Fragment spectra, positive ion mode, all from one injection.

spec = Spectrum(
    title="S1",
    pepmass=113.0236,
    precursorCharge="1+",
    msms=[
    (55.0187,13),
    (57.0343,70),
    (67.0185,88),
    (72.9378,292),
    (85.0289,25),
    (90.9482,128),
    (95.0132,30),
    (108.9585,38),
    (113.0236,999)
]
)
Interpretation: Tentative composition C5H5O3+. Eluted at 25 s.

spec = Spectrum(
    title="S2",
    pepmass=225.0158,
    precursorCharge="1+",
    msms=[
    (97.0289,205,"C5H5O2+"),
    (98.9845,999,"H4O4P+"),
    (166.1734,62),
    (175.8914,56),
    (178.0724,181),
    (178.0872,65)
]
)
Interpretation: Ion formula C6H10O7P+; adduct and structure open. This scan alone may not settle the call. Confidence 0.95. Eluted at 27 s.

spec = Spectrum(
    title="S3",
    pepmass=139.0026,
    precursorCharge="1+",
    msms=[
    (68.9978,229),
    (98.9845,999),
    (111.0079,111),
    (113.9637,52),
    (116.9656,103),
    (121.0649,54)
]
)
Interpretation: Tentative composition C6H3O4+. Some main peaks are unassigned, so the spectrum may be mixed. Eluted at 29 s.

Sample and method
Mass spectrometer: Q Exactive
Study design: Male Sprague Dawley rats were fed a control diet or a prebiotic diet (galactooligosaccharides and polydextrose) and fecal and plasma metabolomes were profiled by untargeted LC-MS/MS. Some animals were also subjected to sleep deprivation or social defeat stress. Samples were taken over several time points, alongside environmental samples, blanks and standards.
Strain: Sprague Dawley
Run type: medium control
Extract: methanol-water methanol-water (1:1)
Method: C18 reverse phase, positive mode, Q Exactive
Dataset: ONR Primary - Stool and Plasma
Tags: ONR, GNPS, Metabolomics, Rat, Feces, Blood
Accession: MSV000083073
